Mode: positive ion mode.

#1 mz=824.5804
184.074	100.00 (C5H15NO4P+)
185.078	6.20
641.503	11.49 (C40H67NO5+•)
765.503	3.65
ID: Likely the lipid PC 38:5;O (C46H82NO9P, [M+H]+). tR 764 s.

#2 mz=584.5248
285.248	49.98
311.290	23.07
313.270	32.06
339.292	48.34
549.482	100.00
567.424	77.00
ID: Tentative composition C35H70NO5+. This scan alone may not settle the call. tR 1314 s.

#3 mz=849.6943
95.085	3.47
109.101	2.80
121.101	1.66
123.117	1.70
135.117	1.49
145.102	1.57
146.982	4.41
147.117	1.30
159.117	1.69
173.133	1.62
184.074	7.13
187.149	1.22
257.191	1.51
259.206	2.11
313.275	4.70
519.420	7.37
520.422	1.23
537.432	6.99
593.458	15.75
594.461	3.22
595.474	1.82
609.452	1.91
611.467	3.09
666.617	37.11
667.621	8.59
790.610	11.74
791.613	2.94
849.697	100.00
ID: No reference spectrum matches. Formula: undetermined. Low-mass fragments fit 109.101 C8H13+, 95.085 C7H11+. tR 1423 s.

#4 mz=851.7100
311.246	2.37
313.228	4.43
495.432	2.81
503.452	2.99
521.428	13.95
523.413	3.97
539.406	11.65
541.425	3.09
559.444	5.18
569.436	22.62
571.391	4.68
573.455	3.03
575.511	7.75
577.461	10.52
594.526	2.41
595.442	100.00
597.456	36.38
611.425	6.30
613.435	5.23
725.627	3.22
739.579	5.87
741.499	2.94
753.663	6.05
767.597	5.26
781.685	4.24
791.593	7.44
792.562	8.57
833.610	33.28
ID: Tentative composition C55H95O6+. This scan alone may not settle the call. Some main peaks are unassigned, so the spectrum may be mixed. tR 1450 s.

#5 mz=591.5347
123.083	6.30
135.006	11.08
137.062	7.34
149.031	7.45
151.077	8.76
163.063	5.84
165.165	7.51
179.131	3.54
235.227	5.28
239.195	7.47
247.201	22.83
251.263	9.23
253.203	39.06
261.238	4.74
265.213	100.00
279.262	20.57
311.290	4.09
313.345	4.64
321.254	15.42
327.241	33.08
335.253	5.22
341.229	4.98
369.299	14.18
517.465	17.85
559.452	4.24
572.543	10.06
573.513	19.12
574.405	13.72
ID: Tentative composition C38H71O4+. Some main peaks are unassigned, so the spectrum may be mixed. tR 1419 s.

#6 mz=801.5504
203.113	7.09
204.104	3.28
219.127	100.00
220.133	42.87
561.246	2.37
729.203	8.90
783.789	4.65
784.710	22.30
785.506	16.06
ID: Tentative composition C48H73N4O6+. Another ion of the same compound would help confirm this. tR 837 s.

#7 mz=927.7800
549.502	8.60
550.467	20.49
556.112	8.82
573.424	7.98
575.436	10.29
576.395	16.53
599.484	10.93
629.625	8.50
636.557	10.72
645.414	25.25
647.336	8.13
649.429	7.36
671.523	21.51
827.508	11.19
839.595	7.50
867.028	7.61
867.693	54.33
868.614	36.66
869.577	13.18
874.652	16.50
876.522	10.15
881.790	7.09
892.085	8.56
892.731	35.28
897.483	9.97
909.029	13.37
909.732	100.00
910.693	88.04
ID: Tentative composition C57H103N2O7+. Another ion of the same compound would help confirm this. tR 1465 s.

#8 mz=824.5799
146.982	9.06
184.074	39.36 (C5H15NO4P+)
227.201	3.82
255.232	3.30
601.518	2.98
641.511	100.00 (C34H74O8P+)
765.504	26.73 (C43H74O9P+ loss of C3H9N)
824.579	3.33 (precursor)
ID: Likely the lipid PC 38:5;O (C46H82NO9P, [M+H]+). tR 875 s.

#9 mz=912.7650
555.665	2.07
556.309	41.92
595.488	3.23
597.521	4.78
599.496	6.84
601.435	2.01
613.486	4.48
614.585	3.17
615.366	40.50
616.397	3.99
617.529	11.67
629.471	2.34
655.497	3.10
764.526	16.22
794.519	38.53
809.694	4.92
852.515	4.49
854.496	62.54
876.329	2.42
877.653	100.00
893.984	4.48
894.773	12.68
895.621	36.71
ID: Tentative composition C57H102NO7+. This scan alone may not settle the call. Some main peaks are unassigned, so the spectrum may be mixed. tR 1465 s.

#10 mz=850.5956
124.999	3.05
146.982	3.82
184.073	100.00 (C5H15NO4P+)
185.077	6.34
665.512	3.47
666.512	6.79 (C42H68NO5+)
667.518	39.21 (C42H69NO5+•)
791.514	10.93
850.598	6.54 (precursor)
ID: Ion C48H85NO9P+, likely [M+H]+ of C48H84NO9P; structure open. Class: Glycerophospholipids. tR 865 s.

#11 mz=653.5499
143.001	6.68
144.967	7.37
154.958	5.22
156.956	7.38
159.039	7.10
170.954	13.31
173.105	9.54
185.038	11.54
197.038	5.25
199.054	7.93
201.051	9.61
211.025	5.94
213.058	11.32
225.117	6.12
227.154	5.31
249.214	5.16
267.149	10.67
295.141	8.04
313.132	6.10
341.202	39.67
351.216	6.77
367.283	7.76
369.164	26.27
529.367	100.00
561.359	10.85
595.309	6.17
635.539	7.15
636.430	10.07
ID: The ion is C43H73O4+. This scan alone may not settle the call. Some main peaks are unassigned, so the spectrum may be mixed. tR 1022 s.

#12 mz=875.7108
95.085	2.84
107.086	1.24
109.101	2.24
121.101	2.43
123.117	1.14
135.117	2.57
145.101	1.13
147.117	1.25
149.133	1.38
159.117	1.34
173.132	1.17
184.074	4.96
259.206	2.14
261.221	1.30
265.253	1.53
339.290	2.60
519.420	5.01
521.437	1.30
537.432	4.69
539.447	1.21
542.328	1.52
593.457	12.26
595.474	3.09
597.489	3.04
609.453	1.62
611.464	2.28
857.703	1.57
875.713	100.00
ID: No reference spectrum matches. Formula: undetermined. Mass differences fit H2O to 857.703. Low-mass fragments fit 173.132 C13H17+, 159.117 C12H15+, 149.133 C11H17+, 147.117 C11H15+, 145.101 C11H13+, 135.117 C10H15+, 123.117 C9H15+, 121.101 C9H13+, 109.101 C8H13+, 107.086 C8H11+, 95.085 C7H11+. tR 1430 s.

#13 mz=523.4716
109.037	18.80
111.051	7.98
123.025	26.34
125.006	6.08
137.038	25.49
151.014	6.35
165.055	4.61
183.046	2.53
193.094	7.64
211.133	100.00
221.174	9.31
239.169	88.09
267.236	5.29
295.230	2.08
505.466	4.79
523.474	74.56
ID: The ion is C33H63O4+. This scan alone may not settle the call. tR 1309 s.

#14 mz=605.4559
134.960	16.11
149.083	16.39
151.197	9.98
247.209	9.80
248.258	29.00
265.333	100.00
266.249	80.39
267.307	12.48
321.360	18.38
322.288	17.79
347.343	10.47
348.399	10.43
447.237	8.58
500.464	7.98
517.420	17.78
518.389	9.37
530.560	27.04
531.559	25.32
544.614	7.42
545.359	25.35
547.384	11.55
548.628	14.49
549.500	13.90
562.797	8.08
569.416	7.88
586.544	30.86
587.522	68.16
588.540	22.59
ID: Tentative composition C32H65N2O6S+. Another ion of the same compound would help confirm this. tR 1000 s.

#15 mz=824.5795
125.000	2.87
146.982	3.16
184.073	100.00 (C5H15NO4P+)
185.076	4.22
639.491	2.93
640.499	8.31
641.503	33.74 (C40H67NO5+•)
764.489	2.06
765.495	10.77
ID: Likely the lipid PC 38:5;O (C46H82NO9P, [M+H]+). tR 810 s.

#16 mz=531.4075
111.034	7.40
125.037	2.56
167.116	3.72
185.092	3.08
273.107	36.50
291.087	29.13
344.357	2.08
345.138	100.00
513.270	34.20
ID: Tentative composition C30H59O5S+. This scan alone may not settle the call. Some main peaks are unassigned, so the spectrum may be mixed. tR 985 s.

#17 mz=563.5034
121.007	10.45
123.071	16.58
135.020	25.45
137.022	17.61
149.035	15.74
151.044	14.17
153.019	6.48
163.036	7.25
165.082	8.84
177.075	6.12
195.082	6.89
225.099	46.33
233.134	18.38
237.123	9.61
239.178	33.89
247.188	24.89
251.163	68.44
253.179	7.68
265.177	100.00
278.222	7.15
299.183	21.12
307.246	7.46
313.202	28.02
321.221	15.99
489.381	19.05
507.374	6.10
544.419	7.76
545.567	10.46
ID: The ion is C36H67O4+. This scan alone may not settle the call. Some main peaks are unassigned, so the spectrum may be mixed. tR 1355 s.

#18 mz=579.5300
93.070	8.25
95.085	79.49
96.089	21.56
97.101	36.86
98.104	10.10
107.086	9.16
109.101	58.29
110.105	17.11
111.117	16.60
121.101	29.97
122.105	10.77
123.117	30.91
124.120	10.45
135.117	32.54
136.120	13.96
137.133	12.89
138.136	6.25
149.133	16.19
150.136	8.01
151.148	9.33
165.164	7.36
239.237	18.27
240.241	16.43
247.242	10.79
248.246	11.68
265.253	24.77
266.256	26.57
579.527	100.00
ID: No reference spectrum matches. Formula: undetermined. Low-mass fragments fit 165.164 C12H21+, 151.148 C11H19+, 149.133 C11H17+, 137.133 C10H17+, 135.117 C10H15+, 123.117 C9H15+, 121.101 C9H13+, 111.117 C8H15+, 109.101 C8H13+, 107.086 C8H11+, 97.101 C7H13+, 95.085 C7H11+, 93.070 C7H9+. tR 1387 s.

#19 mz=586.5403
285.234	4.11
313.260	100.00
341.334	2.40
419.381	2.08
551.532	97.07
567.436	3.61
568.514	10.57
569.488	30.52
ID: Tentative composition C35H72NO5+. This scan alone may not settle the call. tR 1385 s.

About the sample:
Organism: Homo sapiens
MS platform: LTQ Velos ETD
Study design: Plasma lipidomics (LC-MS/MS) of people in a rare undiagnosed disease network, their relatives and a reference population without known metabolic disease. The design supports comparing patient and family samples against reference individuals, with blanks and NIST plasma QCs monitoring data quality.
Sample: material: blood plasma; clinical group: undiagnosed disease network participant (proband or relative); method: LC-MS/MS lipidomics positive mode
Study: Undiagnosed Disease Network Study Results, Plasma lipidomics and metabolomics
